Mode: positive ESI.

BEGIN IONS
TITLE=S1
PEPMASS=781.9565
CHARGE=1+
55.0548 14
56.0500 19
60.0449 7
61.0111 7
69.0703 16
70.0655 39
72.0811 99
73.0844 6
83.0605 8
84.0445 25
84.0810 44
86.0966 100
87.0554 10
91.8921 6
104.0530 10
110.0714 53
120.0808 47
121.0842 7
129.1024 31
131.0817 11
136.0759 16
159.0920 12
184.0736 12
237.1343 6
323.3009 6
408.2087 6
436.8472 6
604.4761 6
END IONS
By mass alone: 120.0808 C8H10N+, 87.0554 C3H7N2O+, 86.0966 C5H12N+, 84.0810 C5H10N+, 84.0445 C4H6NO+, 83.0605 C4H7N2+, 72.0811 C4H10N+, 70.0655 C4H8N+, 69.0703 C5H9+, 60.0449 C2H6NO+, 56.0500 C3H6N+, 55.0548 C4H7+. Commonly read as 120.0808 (phenylalanine immonium), 84.0810 (lysine or pipecolate immonium), 84.0445 (glutamate or glutamine fragment), though other structures fit. It comes off at 230 s.

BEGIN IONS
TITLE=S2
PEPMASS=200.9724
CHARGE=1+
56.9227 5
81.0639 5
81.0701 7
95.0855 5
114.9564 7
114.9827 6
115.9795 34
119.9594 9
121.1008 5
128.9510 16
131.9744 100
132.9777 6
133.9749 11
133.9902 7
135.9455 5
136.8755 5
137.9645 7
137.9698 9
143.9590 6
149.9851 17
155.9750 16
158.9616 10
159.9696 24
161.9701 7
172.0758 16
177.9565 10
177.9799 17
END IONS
Reads as inorganic or metal-containing ion. It comes off at 366 s.

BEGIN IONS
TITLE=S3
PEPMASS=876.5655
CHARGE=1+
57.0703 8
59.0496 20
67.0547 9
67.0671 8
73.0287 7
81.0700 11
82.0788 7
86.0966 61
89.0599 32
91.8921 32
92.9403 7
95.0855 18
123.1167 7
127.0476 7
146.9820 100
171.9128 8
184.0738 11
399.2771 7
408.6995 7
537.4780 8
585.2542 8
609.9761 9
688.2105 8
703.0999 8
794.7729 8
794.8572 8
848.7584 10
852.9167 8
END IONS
By mass alone: 123.1167 C9H15+, 95.0855 C7H11+, 89.0599 C4H9O2+, 86.0966 C5H12N+, 81.0700 C6H9+, 73.0287 C3H5O2+, 67.0547 C5H7+, 59.0496 C3H7O+, 57.0703 C4H9+. Commonly read as 89.0599 (polyethylene glycol unit), though other structures fit. It comes off at 403 s.

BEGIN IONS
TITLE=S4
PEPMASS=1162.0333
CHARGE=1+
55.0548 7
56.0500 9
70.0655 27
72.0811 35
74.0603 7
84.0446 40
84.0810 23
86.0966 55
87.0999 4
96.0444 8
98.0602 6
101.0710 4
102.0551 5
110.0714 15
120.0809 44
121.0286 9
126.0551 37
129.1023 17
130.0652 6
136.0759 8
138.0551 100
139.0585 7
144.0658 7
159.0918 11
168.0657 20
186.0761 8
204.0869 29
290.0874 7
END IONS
By mass alone: 159.0918 C10H11N2+, 144.0658 C6H10NO3+, 130.0652 C9H8N+, 120.0809 C8H10N+, 102.0551 C4H8NO2+, 86.0966 C5H12N+, 84.0810 C5H10N+, 84.0446 C4H6NO+, 74.0603 C3H8NO+, 72.0811 C4H10N+, 70.0655 C4H8N+, 56.0500 C3H6N+, 55.0548 C4H7+. Commonly read as 120.0809 (phenylalanine immonium), 86.0966 (leucine or isoleucine immonium), 84.0810 (lysine or pipecolate immonium), though other structures fit. It comes off at 242 s.

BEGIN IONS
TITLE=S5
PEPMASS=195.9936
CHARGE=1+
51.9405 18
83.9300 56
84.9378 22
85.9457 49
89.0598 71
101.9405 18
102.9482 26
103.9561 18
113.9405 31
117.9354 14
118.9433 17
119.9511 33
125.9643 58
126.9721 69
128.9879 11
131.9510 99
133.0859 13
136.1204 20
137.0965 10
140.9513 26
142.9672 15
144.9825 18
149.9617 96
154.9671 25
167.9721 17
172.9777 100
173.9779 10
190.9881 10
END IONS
Reads as inorganic or metal-containing ion. It comes off at 386 s.

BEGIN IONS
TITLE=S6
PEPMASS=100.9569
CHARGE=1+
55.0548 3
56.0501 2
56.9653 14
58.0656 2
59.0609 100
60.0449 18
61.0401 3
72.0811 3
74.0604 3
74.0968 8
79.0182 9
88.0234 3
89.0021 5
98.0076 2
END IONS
No annotation. It comes off at 335 s.

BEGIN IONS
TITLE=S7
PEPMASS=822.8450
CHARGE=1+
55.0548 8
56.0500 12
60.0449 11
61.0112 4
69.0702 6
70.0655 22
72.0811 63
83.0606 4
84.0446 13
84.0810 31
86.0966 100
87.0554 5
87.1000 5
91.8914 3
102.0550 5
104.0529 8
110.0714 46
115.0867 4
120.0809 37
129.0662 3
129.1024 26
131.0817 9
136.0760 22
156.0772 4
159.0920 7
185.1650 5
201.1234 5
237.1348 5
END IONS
By mass alone: 120.0809 C8H10N+, 87.0554 C3H7N2O+, 86.0966 C5H12N+, 84.0810 C5H10N+, 84.0446 C4H6NO+, 72.0811 C4H10N+, 70.0655 C4H8N+, 69.0702 C5H9+, 60.0449 C2H6NO+, 56.0500 C3H6N+, 55.0548 C4H7+. Commonly read as 120.0809 (phenylalanine immonium), 86.0966 (leucine or isoleucine immonium), 84.0810 (lysine or pipecolate immonium), though other structures fit. It comes off at 229 s.

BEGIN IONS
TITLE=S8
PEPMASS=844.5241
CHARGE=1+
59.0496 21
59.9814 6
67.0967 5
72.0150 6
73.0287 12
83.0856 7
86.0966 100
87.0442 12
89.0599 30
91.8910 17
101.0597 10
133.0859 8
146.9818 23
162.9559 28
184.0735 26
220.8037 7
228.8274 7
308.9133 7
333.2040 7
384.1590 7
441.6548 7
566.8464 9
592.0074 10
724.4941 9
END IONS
By mass alone: 89.0599 C4H9O2+, 87.0442 C4H7O2+, 86.0966 C5H12N+, 83.0856 C6H11+, 73.0287 C3H5O2+, 59.0496 C3H7O+. Commonly read as 89.0599 (polyethylene glycol unit), though other structures fit. It comes off at 396 s.

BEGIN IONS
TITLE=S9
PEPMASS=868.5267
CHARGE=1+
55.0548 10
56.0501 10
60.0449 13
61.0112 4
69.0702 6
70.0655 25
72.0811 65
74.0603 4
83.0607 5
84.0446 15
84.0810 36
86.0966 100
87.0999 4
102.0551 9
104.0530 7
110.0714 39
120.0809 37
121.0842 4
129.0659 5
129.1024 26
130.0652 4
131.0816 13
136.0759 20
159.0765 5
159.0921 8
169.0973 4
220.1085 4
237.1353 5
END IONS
By mass alone: 120.0809 C8H10N+, 102.0551 C4H8NO2+, 86.0966 C5H12N+, 84.0810 C5H10N+, 84.0446 C4H6NO+, 83.0607 C4H7N2+, 72.0811 C4H10N+, 70.0655 C4H8N+, 69.0702 C5H9+, 60.0449 C2H6NO+, 56.0501 C3H6N+, 55.0548 C4H7+. Commonly read as 120.0809 (phenylalanine immonium), 86.0966 (leucine or isoleucine immonium), 84.0810 (lysine or pipecolate immonium), though other structures fit. It comes off at 230 s.

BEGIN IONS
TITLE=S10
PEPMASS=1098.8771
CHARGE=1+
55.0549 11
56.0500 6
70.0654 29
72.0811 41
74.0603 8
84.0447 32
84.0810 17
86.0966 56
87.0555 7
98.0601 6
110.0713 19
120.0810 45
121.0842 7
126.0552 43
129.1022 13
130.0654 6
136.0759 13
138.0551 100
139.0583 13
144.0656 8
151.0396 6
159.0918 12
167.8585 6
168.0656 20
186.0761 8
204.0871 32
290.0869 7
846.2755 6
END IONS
By mass alone: 159.0918 C10H11N2+, 144.0656 C6H10NO3+, 130.0654 C9H8N+, 120.0810 C8H10N+, 87.0555 C3H7N2O+, 86.0966 C5H12N+, 84.0810 C5H10N+, 84.0447 C4H6NO+, 74.0603 C3H8NO+, 72.0811 C4H10N+, 70.0654 C4H8N+, 56.0500 C3H6N+, 55.0549 C4H7+. Commonly read as 120.0810 (phenylalanine immonium), 86.0966 (leucine or isoleucine immonium), 84.0810 (lysine or pipecolate immonium), though other structures fit. It comes off at 254 s.

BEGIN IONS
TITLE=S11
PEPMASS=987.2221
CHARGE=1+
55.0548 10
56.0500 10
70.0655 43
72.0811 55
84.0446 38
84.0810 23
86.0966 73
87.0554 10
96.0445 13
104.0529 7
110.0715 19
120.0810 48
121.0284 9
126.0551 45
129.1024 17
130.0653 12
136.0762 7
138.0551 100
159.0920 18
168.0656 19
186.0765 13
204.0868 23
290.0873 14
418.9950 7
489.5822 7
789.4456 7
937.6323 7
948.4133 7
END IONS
By mass alone: 130.0653 C9H8N+, 120.0810 C8H10N+, 87.0554 C3H7N2O+, 86.0966 C5H12N+, 84.0810 C5H10N+, 84.0446 C4H6NO+, 72.0811 C4H10N+, 70.0655 C4H8N+, 56.0500 C3H6N+, 55.0548 C4H7+. Commonly read as 120.0810 (phenylalanine immonium), 86.0966 (leucine or isoleucine immonium), 84.0810 (lysine or pipecolate immonium), though other structures fit. It comes off at 248 s.

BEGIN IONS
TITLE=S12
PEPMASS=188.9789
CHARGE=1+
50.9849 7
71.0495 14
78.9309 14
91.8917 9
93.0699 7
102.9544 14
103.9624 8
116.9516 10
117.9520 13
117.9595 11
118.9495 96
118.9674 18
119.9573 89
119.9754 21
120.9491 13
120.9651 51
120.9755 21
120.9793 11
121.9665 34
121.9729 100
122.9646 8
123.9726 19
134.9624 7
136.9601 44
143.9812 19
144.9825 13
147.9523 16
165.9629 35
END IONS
Reads as inorganic or metal-containing ion. It comes off at 361 s.

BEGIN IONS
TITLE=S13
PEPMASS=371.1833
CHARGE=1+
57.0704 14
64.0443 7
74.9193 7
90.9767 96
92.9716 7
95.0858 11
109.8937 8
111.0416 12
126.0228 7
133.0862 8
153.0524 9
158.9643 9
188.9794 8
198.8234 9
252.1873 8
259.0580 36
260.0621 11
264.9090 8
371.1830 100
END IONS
Best ion formula, uncertain: C20H28NaO5+. It comes off at 357 s.

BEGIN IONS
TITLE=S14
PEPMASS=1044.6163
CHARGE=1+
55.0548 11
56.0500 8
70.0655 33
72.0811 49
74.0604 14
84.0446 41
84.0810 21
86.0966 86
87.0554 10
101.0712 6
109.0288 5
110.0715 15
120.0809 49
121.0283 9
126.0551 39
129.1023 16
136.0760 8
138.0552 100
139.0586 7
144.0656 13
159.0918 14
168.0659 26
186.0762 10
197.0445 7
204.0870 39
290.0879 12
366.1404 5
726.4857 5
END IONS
By mass alone: 159.0918 C10H11N2+, 144.0656 C6H10NO3+, 120.0809 C8H10N+, 101.0712 C4H9N2O+, 87.0554 C3H7N2O+, 86.0966 C5H12N+, 84.0810 C5H10N+, 84.0446 C4H6NO+, 74.0604 C3H8NO+, 72.0811 C4H10N+, 70.0655 C4H8N+, 56.0500 C3H6N+, 55.0548 C4H7+. Commonly read as 120.0809 (phenylalanine immonium), 86.0966 (leucine or isoleucine immonium), 84.0810 (lysine or pipecolate immonium), though other structures fit. It comes off at 251 s.

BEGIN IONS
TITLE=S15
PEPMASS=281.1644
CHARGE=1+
57.0704 7 C4H9+
69.0702 13 C5H9+
83.0856 13 C6H11+ (loss of C12H10N2O)
90.9768 22
91.8907 7
95.0803 7
96.0763 7
106.0253 8
114.9018 9
116.0530 26
117.8362 8
146.0602 8 C9H8NO+ (loss of C9H13N)
150.9850 7
188.1073 12 C12H14NO+ (loss of C6H7N)
213.7890 9
225.1026 54 C14H13N2O+ (loss of C4H8)
238.1102 13 C15H14N2O+•
239.1186 33 C15H15N2O+ (loss of C3H6)
240.2687 8
263.0251 8
281.1648 100 C18H21N2O+ precursor
END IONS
Best ion formula, uncertain: C18H21N2O+. It comes off at 422 s.

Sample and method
MS platform: Q Exactive
Method: C18 positive mode DDA Q Exactive
Run type: blank
Title: Maternal Infant Mouse Antibiotics
MassIVE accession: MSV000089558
